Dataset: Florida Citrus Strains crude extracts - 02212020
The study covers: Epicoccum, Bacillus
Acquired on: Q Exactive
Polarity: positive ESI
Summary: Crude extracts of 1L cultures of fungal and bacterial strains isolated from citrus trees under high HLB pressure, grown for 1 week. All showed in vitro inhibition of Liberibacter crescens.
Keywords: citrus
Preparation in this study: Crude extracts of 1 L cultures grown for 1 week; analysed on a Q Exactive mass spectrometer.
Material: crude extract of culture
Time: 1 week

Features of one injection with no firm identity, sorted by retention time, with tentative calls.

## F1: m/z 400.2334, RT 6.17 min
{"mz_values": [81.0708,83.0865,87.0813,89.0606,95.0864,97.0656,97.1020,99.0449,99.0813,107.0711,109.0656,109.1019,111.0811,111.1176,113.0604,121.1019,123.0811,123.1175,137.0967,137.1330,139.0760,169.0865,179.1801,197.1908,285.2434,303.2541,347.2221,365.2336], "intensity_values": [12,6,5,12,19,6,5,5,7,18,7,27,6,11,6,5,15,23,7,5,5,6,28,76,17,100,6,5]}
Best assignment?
Small ions: 137.0967 C9H13O+, 123.1175 C9H15+, 123.0811 C8H11O+, 121.1019 C9H13+, 113.0604 C6H9O2+, 111.1176 C8H15+, 111.0811 C7H11O+, 109.1019 C8H13+, 109.0656 C7H9O+, 107.0711 C4H11O3+, 99.0813 C6H11O+, 97.1020 C7H13+, 97.0656 C6H9O+, 95.0864 C7H11+, 89.0606 C4H9O2+, 87.0813 C5H11O+, 83.0865 C6H11+, 81.0708 C6H9+.

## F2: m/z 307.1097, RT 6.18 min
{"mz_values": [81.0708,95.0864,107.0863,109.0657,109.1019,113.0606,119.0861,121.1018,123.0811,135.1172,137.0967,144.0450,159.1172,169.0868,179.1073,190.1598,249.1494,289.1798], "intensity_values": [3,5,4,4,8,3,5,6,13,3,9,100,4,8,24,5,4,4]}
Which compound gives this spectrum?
Small ions: 137.0967 C9H13O+, 123.0811 C8H11O+, 121.1018 C9H13+, 119.0861 C9H11+, 109.1019 C8H13+, 95.0864 C7H11+.

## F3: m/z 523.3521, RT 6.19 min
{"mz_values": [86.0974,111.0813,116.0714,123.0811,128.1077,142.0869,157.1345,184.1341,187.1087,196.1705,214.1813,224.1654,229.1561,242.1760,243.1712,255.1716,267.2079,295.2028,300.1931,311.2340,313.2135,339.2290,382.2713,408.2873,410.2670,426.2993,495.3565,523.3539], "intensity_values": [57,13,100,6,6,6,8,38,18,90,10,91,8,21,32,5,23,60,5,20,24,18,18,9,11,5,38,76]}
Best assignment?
Precursor loses CO to 495.3565. Small ions: 157.1345 C8H17N2O+, 142.0869 C7H12NO2+, 128.1077 C7H14NO+, 123.0811 C8H11O+, 116.0714 C5H10NO2+, 111.0813 C7H11O+, 86.0974 C5H12N+. Often a marker: 86.0974 (leucine or isoleucine immonium); isomers are possible. Formula candidates: C27H47N4O6+ (score 0.23, explains 100%); C30H48N2NaO4+ (score 0.12, explains 93%).

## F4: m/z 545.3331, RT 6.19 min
{"mz_values": [83.0861,95.0862,97.0655,99.0445,101.0603,107.0862,109.0651,109.1016,111.0810,113.0603,115.0757,121.1019,123.0812,123.1173,137.0962,139.0756,139.1119,141.0909,169.0865,181.1221,235.1197,289.1904,335.1954,349.1317,402.2729,448.2797,517.3407,545.3303], "intensity_values": [3,4,7,3,4,4,3,3,2,2,2,5,18,2,3,3,2,2,2,3,17,5,13,3,12,13,8,100], "ion": ["C6H11+","C7H11+","C6H9O+","C5H7O2+","C5H9O2+","C8H11+","C7H9O+","C8H13+","C7H11O+","C6H9O2+","C6H11O2+","C9H13+","C8H11O+","C9H15+","C9H13O+","C8H11O2+","C9H15O+","C8H13O2+","C9H13O3+","","C10H19O6+","","","","","","","precursor"]}
Best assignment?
Tentative composition C26H50NaO10+. The call may need more than this one scan. Estimated probability 0.64.
Structure candidates for C26H50O10 [M+Na]+, most likely first: CCCCCCCCCCCC(=O)OCCOCCOCCOCCOCCOCCOCC(=O)O: 34%; something else: 66%

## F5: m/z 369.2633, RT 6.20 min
{"mz_values": [95.0864,97.0656,99.0449,101.0606,107.0864,109.0656,109.1021,111.0812,113.0605,115.0764,119.0864,121.1020,123.0811,123.1176,125.0970,137.0967,139.0760,142.9391,144.9348,155.1071,156.1390,173.1179,177.0891,207.0997,254.2124,267.2443,285.2546,369.2629], "intensity_values": [5,6,2,3,3,2,5,2,2,3,2,5,14,3,2,3,2,3,2,4,7,3,43,9,11,5,9,100], "ion": ["C7H11+","C6H9O+","C5H7O2+","C5H9O2+","C8H11+","C7H9O+","C8H13+","C7H11O+","C6H9O2+","C6H11O2+","C9H11+","C9H13+","C8H11O+","C9H15+","C8H13O+","C9H13O+","C8H11O2+","","","C9H15O2+","","C9H17O3+ (C10H21NaO2 lost)","","","","","","precursor"]}
Best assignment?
Likely formula C19H38O5 ([M+Na]+, ion C19H38NaO5+). This ion alone may not settle the call. Estimated probability 0.76.

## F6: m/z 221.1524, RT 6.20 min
{"mz_values": [81.0708,95.0864,105.0707,107.0862,109.1019,119.0862,121.0656,121.1019,123.0811,123.1174,125.0965,133.1018,135.1174,137.0967,145.1018,147.1174,148.0763,149.1331,151.1124,159.0812,161.0866,161.1331,163.1124,163.1488,165.1281,203.1443,203.1803,221.1520], "intensity_values": [7,10,5,10,13,9,9,24,61,7,5,12,7,4,4,12,6,7,6,5,7,12,13,16,4,5,27,100], "ion": ["C6H9+ (C6H13NaO2 lost)","C7H11+ (C5H11NaO2 lost)","C8H9+ (C4H13NaO2 lost)","C8H11+ (C4H11NaO2 lost)","C8H13+ (C4H9NaO2 lost)","C9H11+ (C3H11NaO2 lost)","","C9H13+ (C3H9NaO2 lost)","C8H11O+ (C4H11NaO lost)","C9H15+ (C3H7NaO2 lost)","C8H13O+ (C4H9NaO lost)","C10H13+ (C2H9NaO2 lost)","C10H15+ (C2H7NaO2 lost)","C9H13O+ (C3H9NaO lost)","","C11H15+ (CH7NaO2 lost)","","C11H17+ (CH5NaO2 lost)","C10H15O+ (C2H7NaO lost)","","","C12H17+ (H5NaO2 lost)","","C12H19+ (H3NaO2 lost)","C11H17O+ (CH5NaO lost)","","","precursor"]}
What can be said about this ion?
Tentative composition C12H22NaO2+. Estimated probability 0.85.
Structure candidates for C12H22O2 [M+Na]+, most likely first: 2-Hexenyl hexanoate, CCCC=CCOC(=O)CCCCC: 23%; [(E)-hept-2-enyl] 3-methylbutanoate, CCCCC=CCOC(=O)CC(C)C: 5%; 2-Octenyl butyrate, CCCCCC=CCOC(=O)CCC: 4%; something else: 68%

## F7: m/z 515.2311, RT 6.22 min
{"mz_values": [130.0658,218.0973,247.1239,255.1138,275.1189,283.1088,303.1139,344.1770,372.1721,398.1728,400.1671], "intensity_values": [4,11,11,64,15,100,29,35,14,5,5], "ion": ["","C16H12N+","C17H15N2+","C15H15N2O2+","C18H15N2O+","C16H15N2O3+","C19H15N2O2+","C22H22N3O+ (C7H9NO4 lost)","C23H22N3O2+ (C6H9NO3 lost)","C21H24N3O5+ (C8H7N lost)","C24H22N3O3+ (C5H9NO2 lost)"]}
What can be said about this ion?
Likely formula C29H30N4O5 ([M+H]+, ion C29H31N4O5+). Likely class: Carboxylic acids and derivatives. Estimated probability 0.88.

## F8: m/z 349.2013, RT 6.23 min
{"mz_values": [83.0865,89.0605,95.0864,97.1022,105.0706,107.0863,109.0654,109.1020,111.0812,119.0862,121.1019,123.0812,123.1172,133.1017,137.0966,139.0760,144.0451,153.0915,163.0740,193.0837,261.1836,273.1482,285.1376,289.1793,291.1581,303.1500,331.1896,349.1992], "intensity_values": [4,4,5,3,4,5,3,5,3,4,6,13,4,3,3,3,23,3,3,5,9,3,5,3,14,3,7,100], "ion": ["C6H11+","","C7H11+","C7H13+","C8H9+","C8H11+","C7H9O+","C8H13+","C7H11O+","C9H11+","C9H13+","C8H11O+","C9H15+","C10H13+","C9H13O+","C8H11O2+","","C9H13O2+ (C9H17NaO3 lost)","C8H12NaO2+ (C10H18O3 lost)","C9H14NaO3+ (C9H16O2 lost)","C15H26NaO2+ (C3H4O3 lost)","C15H22NaO3+ (C3H8O2 lost)","","C16H26NaO3+ (C2H4O2 lost)","C15H24NaO4+ (C3H6O lost)","","C18H28NaO4+ (H2O lost)","precursor"]}
Annotation?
Tentative composition C18H30NaO5+. This ion alone may not settle the call. Estimated probability 0.64.

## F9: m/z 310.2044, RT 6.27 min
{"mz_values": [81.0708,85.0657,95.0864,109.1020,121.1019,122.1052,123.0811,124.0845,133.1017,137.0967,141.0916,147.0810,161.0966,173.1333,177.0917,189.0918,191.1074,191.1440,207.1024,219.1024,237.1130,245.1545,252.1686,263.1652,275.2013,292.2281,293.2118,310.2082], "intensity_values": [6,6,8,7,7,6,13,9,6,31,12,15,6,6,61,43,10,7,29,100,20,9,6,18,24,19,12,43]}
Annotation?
Small ions: 173.1333 C13H17+, 133.1017 C10H13+, 121.1019 C9H13+, 109.1020 C8H13+, 95.0864 C7H11+, 85.0657 C5H9O+, 81.0708 C6H9+.

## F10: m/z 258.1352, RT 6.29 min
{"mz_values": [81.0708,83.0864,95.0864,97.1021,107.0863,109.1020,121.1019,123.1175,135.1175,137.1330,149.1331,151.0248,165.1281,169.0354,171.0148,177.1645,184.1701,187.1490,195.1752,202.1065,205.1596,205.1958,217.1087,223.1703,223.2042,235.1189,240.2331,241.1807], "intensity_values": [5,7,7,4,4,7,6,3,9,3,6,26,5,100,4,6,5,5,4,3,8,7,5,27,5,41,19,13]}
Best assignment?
Small ions: 121.1019 C9H13+, 109.1020 C8H13+, 95.0864 C7H11+, 83.0864 C6H11+, 81.0708 C6H9+.

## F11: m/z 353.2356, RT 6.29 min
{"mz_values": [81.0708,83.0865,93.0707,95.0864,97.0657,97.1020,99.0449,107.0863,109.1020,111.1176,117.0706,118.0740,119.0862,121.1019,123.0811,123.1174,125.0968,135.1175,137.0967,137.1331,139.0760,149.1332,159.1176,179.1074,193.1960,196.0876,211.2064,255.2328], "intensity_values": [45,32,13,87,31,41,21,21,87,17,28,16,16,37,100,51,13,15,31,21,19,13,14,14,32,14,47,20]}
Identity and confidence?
Small ions: 159.1176 C12H15+, 149.1332 C11H17+, 137.1331 C10H17+, 137.0967 C9H13O+, 135.1175 C10H15+, 125.0968 C8H13O+, 123.1174 C9H15+, 123.0811 C8H11O+, 121.1019 C9H13+, 119.0862 C9H11+, 117.0706 C9H9+, 111.1176 C8H15+, 109.1020 C8H13+, 107.0863 C8H11+, 99.0449 C5H7O2+, 97.1020 C7H13+, 97.0657 C6H9O+, 95.0864 C7H11+, 93.0707 C7H9+, 83.0865 C6H11+, 81.0708 C6H9+. Formula candidates: C21H29N4O+ (score 0.10, explains 89%).

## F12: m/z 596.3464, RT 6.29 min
{"mz_values": [86.0973,97.0656,113.0717,116.0714,159.0923,182.1547,187.0880,196.1703,200.1654,201.1243,210.1497,211.1245,228.1612,229.1555,244.1459,257.1294,267.2074,272.1402,285.1243,295.2026,297.2184,302.1507,313.2137,325.2136,382.2718,552.3549,568.3513,596.3463], "intensity_values": [51,16,13,100,94,77,16,22,15,20,56,16,27,35,14,46,13,32,15,18,32,11,19,42,23,11,53,70], "ion": ["C5H12N+","C6H9O+","C5H9N2O+","C5H10NO2+","C10H11N2+","C11H20NO+","C11H11N2O+","C12H22NO+","C11H22NO2+","C9H17N2O3+","C12H20NO2+","C14H15N2+","C12H22NO3+","C11H21N2O3+","C14H18N3O+","C15H17N2O2+","C15H27N2O2+","C15H18N3O2+","C16H17N2O3+","C16H27N2O3+","C16H29N2O3+","C16H20N3O3+","C16H29N2O4+","C17H29N2O4+","C20H36N3O4+","C31H46N5O4+ (CO2 lost)","C31H46N5O5+ (CO lost)","precursor"]}
Identity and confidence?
Tentative composition C32H46N5O6+. Estimated probability 0.57.

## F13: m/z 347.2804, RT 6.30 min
{"mz_values": [81.0708,83.0864,87.0814,89.0606,91.0551,95.0864,97.1020,99.0814,107.0710,107.0862,109.1019,111.1177,113.0606,121.1019,123.0428,123.0812,123.1175,133.0866,137.1331,146.0606,151.0971,163.0733,177.0893,179.1801,193.0847,197.1908,239.1259,265.2153], "intensity_values": [19,9,6,100,5,29,8,8,5,6,39,11,5,6,5,11,29,29,6,33,61,14,4,24,8,32,5,7], "ion": ["C6H9+","C6H11+","C5H11O+","","C7H7+","C7H11+","C7H13+","C6H11O+","C4H11O3+","C8H11+","C8H13+","C8H15+","C6H9O2+","C9H13+","","C8H11O+","C9H15+","","C10H17+","","C6H15O4+ (C13H24O lost)","","","C13H23+ (C6H16O5 lost)","","C13H25O+ (C6H14O4 lost)","",""]}
Which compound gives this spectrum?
Tentative composition C19H39O5+. Estimated probability 0.81.

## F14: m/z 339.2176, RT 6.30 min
{"mz_values": [81.0708,83.0865,95.0864,97.0657,107.0863,109.0656,109.1020,111.0448,111.0812,113.0605,119.0861,121.1019,123.0812,123.1175,125.0967,135.1175,137.0967,149.1332,151.0872,175.1241,192.1502,218.1297,261.1495,303.1965,303.2330,321.1705,321.2072,339.2182], "intensity_values": [27,25,48,32,35,21,63,27,23,23,22,55,67,32,24,22,23,36,33,32,100,27,87,45,37,45,36,52], "ion": ["C6H9+","C6H11+","C7H11+","C6H9O+","C8H11+","C7H9O+","C8H13+","C6H7O2+","C7H11O+","C6H9O2+","C9H11+","C9H13+","C8H11O+","C9H15+","C8H13O+","C10H15+","C9H13O+","C11H17+ (C8H14O5 lost)","","","","","C16H21O3+ (C3H10O2 lost)","C19H27O3+ (2 H2O lost)","","","C19H29O4+ (H2O lost)","precursor"]}
Best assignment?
The ion is C19H31O5+. Estimated probability 0.99.

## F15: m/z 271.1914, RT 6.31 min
{"mz_values": [81.0708,83.0864,93.0707,95.0864,97.1019,107.0863,109.1019,119.0862,121.1018,123.0811,133.1017,135.1174,137.0967,147.1174,151.1124,165.0891,189.1645,199.1489,207.1751,217.1596,235.1701,271.1913], "intensity_values": [6,4,5,8,3,8,6,5,8,9,7,7,10,4,7,5,18,8,25,6,100,11], "ion": ["C6H9+ (C9H18O4 lost)","C6H11+ (C9H16O4 lost)","C7H9+ (C8H18O4 lost)","C7H11+ (C8H16O4 lost)","","C8H11+ (C7H16O4 lost)","C8H13+ (C7H14O4 lost)","C9H11+ (C6H16O4 lost)","C9H13+ (C6H14O4 lost)","C8H11O+ (C7H16O3 lost)","C10H13+ (C5H14O4 lost)","C10H15+ (C5H12O4 lost)","C9H13O+ (C6H14O3 lost)","C11H15+ (C4H12O4 lost)","C10H15O+ (C5H12O3 lost)","","C14H21+ (CH6O4 lost)","C15H19+ (H8O4 lost)","C14H23O+ (CH2O2 + H2O lost)","C15H21O+ (3 H2O lost)","C15H23O2+ (2 H2O lost)","precursor"]}
What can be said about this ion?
A weak lead: FA 15:2;O2, C15H26O4, [M+H]+. Estimated probability 0.60.

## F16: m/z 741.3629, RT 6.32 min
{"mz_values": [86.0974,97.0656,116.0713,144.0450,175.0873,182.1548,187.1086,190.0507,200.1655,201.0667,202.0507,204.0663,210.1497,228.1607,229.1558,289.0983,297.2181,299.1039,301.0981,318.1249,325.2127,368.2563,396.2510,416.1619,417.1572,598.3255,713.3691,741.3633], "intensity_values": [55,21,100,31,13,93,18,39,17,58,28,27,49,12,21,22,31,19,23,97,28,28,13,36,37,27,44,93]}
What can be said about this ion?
Precursor loses CO to 713.3691. Small ions: 116.0713 C5H10NO2+, 97.0656 C6H9O+, 86.0974 C5H12N+. Often a marker: 86.0974 (leucine or isoleucine immonium); isomers are possible.

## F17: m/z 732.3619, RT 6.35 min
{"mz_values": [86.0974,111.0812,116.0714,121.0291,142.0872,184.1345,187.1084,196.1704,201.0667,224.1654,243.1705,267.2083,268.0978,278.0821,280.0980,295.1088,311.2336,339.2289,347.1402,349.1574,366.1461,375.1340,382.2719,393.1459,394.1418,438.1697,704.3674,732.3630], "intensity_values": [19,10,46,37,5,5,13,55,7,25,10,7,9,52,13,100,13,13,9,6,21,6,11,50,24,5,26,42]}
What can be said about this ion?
Precursor loses CO to 704.3674. Small ions: 116.0714 C5H10NO2+, 111.0812 C7H11O+, 86.0974 C5H12N+. Often a marker: 86.0974 (leucine or isoleucine immonium); isomers are possible.

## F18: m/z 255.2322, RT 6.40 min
{"mz_values": [81.0708,83.0864,85.0657,93.0707,95.0863,97.0656,99.0812,107.0863,109.1019,111.0811,113.0604,119.0862,121.1018,123.0811,123.1174,135.1174,137.0966,145.1017,147.1173,159.1174,161.1330,175.1487,177.1644,179.1437,191.1801,201.1645,219.1751,237.1856], "intensity_values": [21,14,12,12,45,14,10,35,54,13,11,18,46,11,18,29,14,12,39,11,19,12,35,14,31,47,46,100], "ion": ["C6H9+ (C10H22O2 lost)","C6H11+ (C10H20O2 lost)","C5H9O+ (C11H22O lost)","C7H9+ (C9H22O2 lost)","C7H11+ (C9H20O2 lost)","C6H9O+ (C10H22O lost)","C6H11O+ (C10H20O lost)","C8H11+ (C8H20O2 lost)","C8H13+ (C8H18O2 lost)","C7H11O+ (C9H20O lost)","C6H9O2+ (C10H22 lost)","C9H11+ (C7H20O2 lost)","C9H13+ (C7H18O2 lost)","C8H11O+ (C8H20O lost)","C9H15+ (C7H16O2 lost)","C10H15+ (C6H16O2 lost)","C9H13O+ (C7H18O lost)","","","","","C13H19+ (C3H12O2 lost)","C13H21+ (C3H10O2 lost)","","C14H23+ (C2H8O2 lost)","","",""]}
Annotation?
Tentative composition C16H31O2+. Estimated probability 0.66.

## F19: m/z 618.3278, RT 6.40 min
{"mz_values": [112.0377,138.0534,227.0797,246.1475,263.1745,264.1577,289.1894,298.1169,317.1845,324.1325,334.2110,335.1952,395.1703,404.2529,432.2483,475.2696,503.2624,521.2755,574.3386,590.3335,618.3285], "intensity_values": [2,1,2,1,1,2,5,1,1,1,2,14,1,1,1,16,1,13,1,10,100], "ion": ["C3H7NNaO2+","","C11H12N2NaO2+","C13H21NNaO2+","","","","","","","","","","","","C26H36N4NaO3+ (C6H9NO3 lost)","","C27H38N4NaO5+ (C5H7NO lost)","","C31H45N5NaO5+ (CO lost)","precursor"]}
Which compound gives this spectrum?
Tentative composition C32H45N5NaO6+. Estimated probability 0.51.
